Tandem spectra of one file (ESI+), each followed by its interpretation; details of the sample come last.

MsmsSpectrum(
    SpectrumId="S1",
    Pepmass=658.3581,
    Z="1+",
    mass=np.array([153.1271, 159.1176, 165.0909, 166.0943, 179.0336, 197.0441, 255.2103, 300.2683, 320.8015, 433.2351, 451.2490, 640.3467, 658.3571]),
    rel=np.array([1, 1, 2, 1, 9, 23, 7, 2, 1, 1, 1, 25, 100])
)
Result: Ion formula probably C36H52NO10+. Eluted at 5.0 min.
Peaks: m/z 165.0909 C10H13O2+; m/z 179.0336 C9H7O4+; m/z 197.0441 C9H9O5+; m/z 255.2103 C19H27+; m/z 300.2683 C21H34N+; m/z 640.3467 C36H50NO9+ loss of H2O; m/z 658.3571 precursor
Possible structures for C36H51NO10 [M+H]+ (probability): Veratroylzygadenine, COc1ccc(C(=O)OC2CCC3(C)C4CCC5C6(O)C(O)C(O)C7C(CN8CC(C)CCC8C7(C)O)C6CC53OC24O)cc1OC: 0.27; COc1cc(C(=O)OC2CCC3(C)C4CCC5C6(O)C(O)C(O)C7C(CN8CC(C)CCC8C7(C)O)C6CC53OCC24O)ccc1O: 0.05; COc1ccc(C(=O)OC2CCC3(C)C4CC(O)C5C6(O)CC(O)C7C(CN8CC(C)CCC8C7(C)O)C6CC53OC24O)cc1OC: 0.04; other: 0.64

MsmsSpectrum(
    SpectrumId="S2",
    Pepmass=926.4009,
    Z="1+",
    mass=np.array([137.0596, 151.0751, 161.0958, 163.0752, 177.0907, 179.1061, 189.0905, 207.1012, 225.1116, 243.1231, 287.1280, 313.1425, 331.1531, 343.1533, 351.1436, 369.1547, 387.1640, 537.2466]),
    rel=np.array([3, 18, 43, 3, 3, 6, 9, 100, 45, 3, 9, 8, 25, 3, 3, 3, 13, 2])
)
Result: Ion formula probably C44H64NO20+. Another ion of the same compound would help confirm this. Eluted at 4.9 min.
Peaks: m/z 151.0751 C9H11O2+; m/z 161.0958 C11H13O+; m/z 179.1061 C11H15O2+; m/z 189.0905 C12H13O2+; m/z 207.1012 C12H15O3+; m/z 225.1116 C12H17O4+; m/z 287.1280 C17H19O4+; m/z 313.1425 C19H21O4+; m/z 331.1531 C19H23O5+; m/z 387.1640 C18H27O9+

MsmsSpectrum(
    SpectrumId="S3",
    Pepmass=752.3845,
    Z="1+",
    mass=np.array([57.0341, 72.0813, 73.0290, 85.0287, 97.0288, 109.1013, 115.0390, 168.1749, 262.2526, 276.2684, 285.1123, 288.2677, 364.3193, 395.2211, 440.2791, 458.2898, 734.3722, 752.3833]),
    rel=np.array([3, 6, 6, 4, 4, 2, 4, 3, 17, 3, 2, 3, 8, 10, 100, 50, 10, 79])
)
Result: Tentative formulas, best first: C38H58NO14+ (score 0.82, explains 81%). If right, neutral C38H57NO14, [M+H]+. Under C38H58NO14+: fragment formulas: 734.3722 C38H56NO13+, 458.2898 C27H40NO5+, 440.2791 C27H38NO4+, 395.2211 C25H31O4+, 262.2526 C18H32N+, 97.0288 C5H5O2+, 73.0290 C3H5O2+, 72.0813 C4H10N+. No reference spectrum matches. Eluted at 5.0 min.

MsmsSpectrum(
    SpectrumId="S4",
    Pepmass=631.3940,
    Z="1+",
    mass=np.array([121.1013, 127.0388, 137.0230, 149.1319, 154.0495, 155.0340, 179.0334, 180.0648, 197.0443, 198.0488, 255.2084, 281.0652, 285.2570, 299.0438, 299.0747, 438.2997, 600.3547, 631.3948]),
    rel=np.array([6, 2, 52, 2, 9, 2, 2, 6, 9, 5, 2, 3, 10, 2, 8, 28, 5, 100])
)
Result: Ion formula probably C35H55N2O8+. Eluted at 4.8 min.
Peaks: m/z 121.1013 C9H13+; m/z 137.0230 C7H5O3+; m/z 154.0495 C7H8NO3+; m/z 180.0648 C9H10NO3+; m/z 197.0443 C9H9O5+; m/z 281.0652 C13H13O7+; m/z 285.2570 C21H33+; m/z 438.2997 C28H40NO3+; m/z 631.3948 precursor

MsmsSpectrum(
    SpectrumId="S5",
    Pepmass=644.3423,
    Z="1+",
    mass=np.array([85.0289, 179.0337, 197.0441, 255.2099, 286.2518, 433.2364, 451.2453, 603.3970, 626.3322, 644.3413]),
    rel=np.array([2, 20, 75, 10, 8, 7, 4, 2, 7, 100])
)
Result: Ion formula probably C35H50NO10+. Eluted at 4.9 min.
Peaks: m/z 179.0337 C9H7O4+; m/z 197.0441 C9H9O5+; m/z 255.2099 C19H27+; m/z 286.2518 C20H32N+; m/z 433.2364 C28H33O4+; m/z 626.3322 C35H48NO9+ loss of H2O; m/z 644.3413 precursor

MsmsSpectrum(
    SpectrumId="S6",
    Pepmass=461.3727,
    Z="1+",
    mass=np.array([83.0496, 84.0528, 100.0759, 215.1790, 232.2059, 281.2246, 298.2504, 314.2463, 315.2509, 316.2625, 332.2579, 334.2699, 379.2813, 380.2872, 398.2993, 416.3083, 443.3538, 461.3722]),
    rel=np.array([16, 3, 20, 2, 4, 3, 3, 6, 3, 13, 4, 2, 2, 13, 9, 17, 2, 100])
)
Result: Tentatively CC=C(C)C(=O)NC1C(O)CC2(C)C(CCC3C2CCC2(C)C3CCC2C(C)N(C)C)C1O or a related isomer (C28H48N2O3, [M+H]+). Eluted at 4.8 min.
Peaks: m/z 83.0496 C5H7O+; m/z 100.0759 C5H10NO+; m/z 215.1790 C16H23+; m/z 232.2059 C16H26N+; m/z 316.2625 C21H34NO+; m/z 332.2579 C21H34NO2+; m/z 461.3722 precursor
Possible structures for C28H48N2O3 [M+H]+ (probability): CC=C(C)C(=O)NC1C(O)CC2(C)C(CCC3C2CCC2(C)C3CCC2C(C)N(C)C)C1O: 0.14; other: 0.86

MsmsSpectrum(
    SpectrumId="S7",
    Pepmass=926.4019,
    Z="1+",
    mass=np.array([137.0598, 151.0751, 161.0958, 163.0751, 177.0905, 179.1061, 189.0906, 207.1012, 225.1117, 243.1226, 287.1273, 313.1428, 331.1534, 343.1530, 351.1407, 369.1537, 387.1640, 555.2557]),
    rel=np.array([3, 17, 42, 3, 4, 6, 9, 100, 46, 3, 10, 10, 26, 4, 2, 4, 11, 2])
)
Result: Ion formula probably C44H64NO20+. Another ion of the same compound would help confirm this. Eluted at 4.9 min.
Peaks: m/z 151.0751 C9H11O2+; m/z 161.0958 C11H13O+; m/z 177.0905 C11H13O2+; m/z 179.1061 C11H15O2+; m/z 189.0906 C12H13O2+; m/z 207.1012 C12H15O3+; m/z 225.1117 C12H17O4+; m/z 287.1273 C17H19O4+; m/z 313.1428 C19H21O4+; m/z 331.1534 C19H23O5+; m/z 387.1640 C18H27O9+

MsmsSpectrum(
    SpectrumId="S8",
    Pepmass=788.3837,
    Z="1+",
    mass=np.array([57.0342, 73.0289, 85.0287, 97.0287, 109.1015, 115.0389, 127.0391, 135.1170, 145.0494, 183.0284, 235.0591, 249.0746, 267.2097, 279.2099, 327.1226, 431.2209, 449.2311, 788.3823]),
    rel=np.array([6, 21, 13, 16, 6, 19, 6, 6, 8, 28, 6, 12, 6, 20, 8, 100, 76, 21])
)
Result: By mass alone: 145.0494 C6H9O4+, 135.1170 C10H15+, 127.0391 C6H7O3+, 115.0389 C5H7O3+, 109.1015 C8H13+, 97.0287 C5H5O2+, 85.0287 C4H5O2+. Formula: undetermined. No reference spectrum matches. Eluted at 4.8 min.

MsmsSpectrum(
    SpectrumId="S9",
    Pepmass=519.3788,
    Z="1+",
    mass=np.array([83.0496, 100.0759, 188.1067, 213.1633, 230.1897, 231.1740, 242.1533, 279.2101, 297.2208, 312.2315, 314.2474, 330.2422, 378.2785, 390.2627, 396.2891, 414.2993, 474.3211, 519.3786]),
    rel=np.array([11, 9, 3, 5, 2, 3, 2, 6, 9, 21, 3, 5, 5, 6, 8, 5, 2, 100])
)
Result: Ion C30H51N2O5+, likely [M+H]+ of C30H50N2O5; structure open. Likely class: Steroids and steroid derivatives. Eluted at 4.9 min.
Peaks: m/z 83.0496 C5H7O+; m/z 100.0759 C5H10NO+; m/z 188.1067 C12H14NO+; m/z 213.1633 C16H21+; m/z 230.1897 C16H24N+; m/z 231.1740 C16H23O+; m/z 242.1533 C16H20NO+; m/z 279.2101 C21H27+; m/z 297.2208 C21H29O+; m/z 312.2315 C21H30NO+; m/z 314.2474 C21H32NO+; m/z 330.2422 C21H32NO2+; m/z 390.2627 C23H36NO4+; m/z 414.2993 C26H40NO3+; m/z 474.3211 C28H44NO5+ loss of C2H7N; m/z 519.3786 precursor

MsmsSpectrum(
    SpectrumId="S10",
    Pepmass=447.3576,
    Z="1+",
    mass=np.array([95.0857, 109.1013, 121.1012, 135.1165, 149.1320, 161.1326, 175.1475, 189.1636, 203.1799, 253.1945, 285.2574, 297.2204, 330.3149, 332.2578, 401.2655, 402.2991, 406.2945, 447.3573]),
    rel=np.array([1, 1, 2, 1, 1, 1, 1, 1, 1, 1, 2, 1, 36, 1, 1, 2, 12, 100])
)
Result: Ion formula probably C27H47N2O3+. Eluted at 4.8 min.
Peaks: m/z 121.1012 C9H13+; m/z 149.1320 C11H17+; m/z 285.2574 C21H33+; m/z 330.3149 C23H40N+; m/z 402.2991 C25H40NO3+ loss of C2H7N; m/z 447.3573 precursor

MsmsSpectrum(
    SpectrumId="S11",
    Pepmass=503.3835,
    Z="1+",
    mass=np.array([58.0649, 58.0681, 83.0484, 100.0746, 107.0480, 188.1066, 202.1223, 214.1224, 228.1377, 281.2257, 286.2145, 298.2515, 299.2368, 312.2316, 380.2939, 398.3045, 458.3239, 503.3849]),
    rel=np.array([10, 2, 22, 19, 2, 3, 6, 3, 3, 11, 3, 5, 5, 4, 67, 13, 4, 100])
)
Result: Composition C30H51N2O4+; not identified further. Eluted at 5.0 min.

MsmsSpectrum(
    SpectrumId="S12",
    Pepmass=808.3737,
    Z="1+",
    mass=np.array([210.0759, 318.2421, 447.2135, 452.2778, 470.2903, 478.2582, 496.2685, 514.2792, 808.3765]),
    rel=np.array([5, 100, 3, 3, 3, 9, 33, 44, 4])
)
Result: Ion formula probably C40H58NO16+. Eluted at 4.9 min.
Peaks: m/z 210.0759 C10H12NO4+; m/z 318.2421 C20H32NO2+; m/z 478.2582 C29H36NO5+; m/z 496.2685 C29H38NO6+; m/z 514.2792 C29H40NO7+; m/z 808.3765 precursor

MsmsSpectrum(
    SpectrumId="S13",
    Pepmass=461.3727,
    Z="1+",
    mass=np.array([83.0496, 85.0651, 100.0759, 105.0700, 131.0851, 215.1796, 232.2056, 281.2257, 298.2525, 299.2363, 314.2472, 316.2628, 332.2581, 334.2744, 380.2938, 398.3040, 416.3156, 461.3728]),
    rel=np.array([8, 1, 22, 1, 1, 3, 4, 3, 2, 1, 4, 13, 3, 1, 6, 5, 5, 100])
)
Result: Tentatively CC=C(C)C(=O)NC1C(O)CC2(C)C(CCC3C2CCC2(C)C3CCC2C(C)N(C)C)C1O or a related isomer (C28H48N2O3, [M+H]+). Eluted at 4.8 min.
Peaks: m/z 83.0496 C5H7O+; m/z 85.0651 C5H9O+; m/z 100.0759 C5H10NO+; m/z 105.0700 C8H9+; m/z 131.0851 C10H11+; m/z 215.1796 C16H23+; m/z 232.2056 C16H26N+; m/z 298.2525 C21H32N+; m/z 299.2363 C21H31O+; m/z 314.2472 C21H32NO+; m/z 316.2628 C21H34NO+; m/z 332.2581 C21H34NO2+; m/z 334.2744 C21H36NO2+; m/z 380.2938 C26H38NO+ loss of C2H11NO2; m/z 398.3040 C26H40NO2+ loss of C2H9NO; m/z 416.3156 C26H42NO3+ loss of C2H7N; m/z 461.3728 precursor
Possible structures for C28H48N2O3 [M+H]+ (probability): CC=C(C)C(=O)NC1C(O)CC2(C)C(CCC3C2CCC2(C)C3CCC2C(C)N(C)C)C1O: 0.14; other: 0.86

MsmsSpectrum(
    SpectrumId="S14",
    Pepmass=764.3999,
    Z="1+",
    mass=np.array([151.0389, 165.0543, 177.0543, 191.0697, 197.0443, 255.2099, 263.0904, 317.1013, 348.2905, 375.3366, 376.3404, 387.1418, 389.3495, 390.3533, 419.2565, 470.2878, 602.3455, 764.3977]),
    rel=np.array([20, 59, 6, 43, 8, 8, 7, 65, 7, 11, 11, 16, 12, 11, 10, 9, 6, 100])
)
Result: Formula: undetermined. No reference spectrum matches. Eluted at 5.0 min.

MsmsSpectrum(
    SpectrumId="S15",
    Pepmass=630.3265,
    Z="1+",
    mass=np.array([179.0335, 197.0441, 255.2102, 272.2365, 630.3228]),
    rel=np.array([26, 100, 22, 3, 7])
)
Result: Tentative formulas, best first: C34H48NO10+ (score 0.80, explains 91%). Under C34H48NO10+: main product ions: 255.2102 C19H27+, 197.0441 C9H9O5+, 179.0335 C9H7O4+. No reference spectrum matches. Eluted at 4.8 min.

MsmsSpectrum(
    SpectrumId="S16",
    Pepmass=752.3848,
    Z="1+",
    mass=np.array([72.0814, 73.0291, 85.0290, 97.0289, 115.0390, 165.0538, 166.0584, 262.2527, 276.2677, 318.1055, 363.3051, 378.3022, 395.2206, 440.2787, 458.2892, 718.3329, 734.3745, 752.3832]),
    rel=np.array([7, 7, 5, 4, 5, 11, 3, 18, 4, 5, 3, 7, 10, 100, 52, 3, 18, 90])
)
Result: Neutral losses: H2O to 734.3745. Formula: undetermined. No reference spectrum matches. Eluted at 5.0 min.

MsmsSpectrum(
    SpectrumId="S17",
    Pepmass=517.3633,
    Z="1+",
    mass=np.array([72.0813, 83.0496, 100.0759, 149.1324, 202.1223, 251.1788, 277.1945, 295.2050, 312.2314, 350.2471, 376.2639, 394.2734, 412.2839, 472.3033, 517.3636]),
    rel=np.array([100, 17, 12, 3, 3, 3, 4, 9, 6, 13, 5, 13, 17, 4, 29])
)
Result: Ion formula probably C30H49N2O5+. Eluted at 5.0 min.
Peaks: m/z 72.0813 C4H10N+; m/z 83.0496 C5H7O+; m/z 100.0759 C5H10NO+; m/z 295.2050 C21H27O+; m/z 312.2314 C21H30NO+; m/z 412.2839 C26H38NO3+; m/z 517.3636 precursor

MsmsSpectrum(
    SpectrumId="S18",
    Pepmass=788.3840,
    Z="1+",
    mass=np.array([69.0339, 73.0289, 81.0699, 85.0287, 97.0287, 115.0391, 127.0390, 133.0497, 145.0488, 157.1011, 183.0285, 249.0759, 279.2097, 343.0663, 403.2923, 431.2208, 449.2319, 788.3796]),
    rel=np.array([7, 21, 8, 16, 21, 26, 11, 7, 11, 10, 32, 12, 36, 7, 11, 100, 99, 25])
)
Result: By mass alone: 157.1011 C12H13+, 133.0497 C5H9O4+, 127.0390 C6H7O3+, 115.0391 C5H7O3+, 97.0287 C5H5O2+, 85.0287 C4H5O2+, 81.0699 C6H9+, 69.0339 C4H5O+. Formula: undetermined. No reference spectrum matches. Eluted at 4.8 min.

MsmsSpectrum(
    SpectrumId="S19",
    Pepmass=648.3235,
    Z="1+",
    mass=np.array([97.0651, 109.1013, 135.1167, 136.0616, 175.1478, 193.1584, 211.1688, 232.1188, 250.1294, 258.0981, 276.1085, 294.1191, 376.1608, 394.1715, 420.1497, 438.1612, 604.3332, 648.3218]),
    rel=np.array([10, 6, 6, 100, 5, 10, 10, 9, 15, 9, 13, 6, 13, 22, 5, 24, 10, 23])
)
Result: Neutral losses: CO2 to 604.3332. By mass alone: 136.0616 C5H6N5+, 135.1167 C10H15+, 109.1013 C8H13+, 97.0651 C6H9O+. Possible markers: 136.0616 (protonated adenine). Tentative formulas, best first: C31H46N5O10+ (score 0.10, explains 100%). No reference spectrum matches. Eluted at 5.0 min.

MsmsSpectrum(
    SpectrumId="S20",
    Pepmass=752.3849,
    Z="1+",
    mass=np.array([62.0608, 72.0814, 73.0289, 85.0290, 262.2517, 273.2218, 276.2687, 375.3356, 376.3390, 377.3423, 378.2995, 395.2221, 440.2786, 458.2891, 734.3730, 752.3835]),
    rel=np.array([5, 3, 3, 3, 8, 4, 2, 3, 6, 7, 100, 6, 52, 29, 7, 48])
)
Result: Formula: undetermined. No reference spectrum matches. Eluted at 5.0 min.

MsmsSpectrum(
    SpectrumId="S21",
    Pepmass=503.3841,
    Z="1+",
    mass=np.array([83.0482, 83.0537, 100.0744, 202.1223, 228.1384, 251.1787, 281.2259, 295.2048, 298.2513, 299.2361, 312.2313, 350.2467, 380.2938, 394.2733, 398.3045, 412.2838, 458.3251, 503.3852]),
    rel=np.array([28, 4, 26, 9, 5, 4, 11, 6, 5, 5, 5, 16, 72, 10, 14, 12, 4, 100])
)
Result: Composition C30H51N2O4+; not identified further. Eluted at 5.0 min.

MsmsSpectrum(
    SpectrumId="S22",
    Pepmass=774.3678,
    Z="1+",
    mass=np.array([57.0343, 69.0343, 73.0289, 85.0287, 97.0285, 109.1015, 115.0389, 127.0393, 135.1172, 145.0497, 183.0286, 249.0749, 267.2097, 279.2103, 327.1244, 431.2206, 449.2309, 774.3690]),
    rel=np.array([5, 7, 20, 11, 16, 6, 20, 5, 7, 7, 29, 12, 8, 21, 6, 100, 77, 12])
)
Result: By mass alone: 145.0497 C6H9O4+, 127.0393 C6H7O3+, 115.0389 C5H7O3+, 109.1015 C8H13+, 97.0285 C5H5O2+, 85.0287 C4H5O2+. Formula: undetermined. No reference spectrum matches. Eluted at 4.8 min.

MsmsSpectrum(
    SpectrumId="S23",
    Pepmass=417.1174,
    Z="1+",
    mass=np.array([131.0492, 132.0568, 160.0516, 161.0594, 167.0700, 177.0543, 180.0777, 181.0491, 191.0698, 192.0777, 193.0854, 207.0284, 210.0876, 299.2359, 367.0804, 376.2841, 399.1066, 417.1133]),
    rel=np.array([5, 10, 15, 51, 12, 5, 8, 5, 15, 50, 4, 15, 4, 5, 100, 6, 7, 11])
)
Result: Tentatively Cleomiscosin C, COc1cc(C2Oc3c(OC)cc4ccc(=O)oc4c3OC2CO)cc(OC)c1O or a related isomer (C21H20O9, [M+H]+). Eluted at 4.8 min.
Peaks: m/z 131.0492 C9H7O+; m/z 160.0516 C10H8O2+•; m/z 161.0594 C10H9O2+; m/z 167.0700 C9H11O3+; m/z 177.0543 C10H9O3+; m/z 181.0491 C9H9O4+; m/z 191.0698 C11H11O3+; m/z 192.0777 C11H12O3+•; m/z 193.0854 C11H13O3+; m/z 207.0284 C10H7O5+; m/z 367.0804 C20H15O7+ loss of CH6O2; m/z 399.1066 C21H19O8+ loss of H2O; m/z 417.1133 precursor
Possible structures for C21H20O9 [M+H]+ (probability): Cleomiscosin C, COc1cc(C2Oc3c(OC)cc4ccc(=O)oc4c3OC2CO)cc(OC)c1O: 0.23; Clemiscosin D, COc1cc(C2Oc3c(c(OC)cc4ccc(=O)oc34)OC2CO)cc(OC)c1O: 0.10; Aleuritin, COc1cc(C2Oc3c(OC)cc4oc(=O)ccc4c3OC2CO)cc(OC)c1O: 0.04; other: 0.63

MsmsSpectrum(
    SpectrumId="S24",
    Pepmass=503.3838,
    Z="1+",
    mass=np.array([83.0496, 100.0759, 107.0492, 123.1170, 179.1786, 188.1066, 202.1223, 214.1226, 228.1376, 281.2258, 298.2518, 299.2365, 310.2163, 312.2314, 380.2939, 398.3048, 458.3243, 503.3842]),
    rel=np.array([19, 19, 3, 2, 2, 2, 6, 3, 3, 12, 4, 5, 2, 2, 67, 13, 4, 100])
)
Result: Composition C30H51N2O4+; not identified further. Eluted at 5.0 min.

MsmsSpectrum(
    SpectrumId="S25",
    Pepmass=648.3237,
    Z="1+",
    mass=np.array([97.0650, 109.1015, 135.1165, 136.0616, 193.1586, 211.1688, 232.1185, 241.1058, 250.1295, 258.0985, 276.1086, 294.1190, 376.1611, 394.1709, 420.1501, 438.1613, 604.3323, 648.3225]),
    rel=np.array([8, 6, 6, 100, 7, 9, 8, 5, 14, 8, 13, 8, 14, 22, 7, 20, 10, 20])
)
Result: By mass alone: 136.0616 C5H6N5+, 135.1165 C10H15+, 109.1015 C8H13+, 97.0650 C6H9O+. Possible markers: 136.0616 (protonated adenine). Formula: undetermined. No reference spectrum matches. Eluted at 5.0 min.

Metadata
Sample origin: Sarcococca ruscifolia
MS platform: Orbitrap Fusion
Setting: botanical garden, adult live plants
Material: stem
Title: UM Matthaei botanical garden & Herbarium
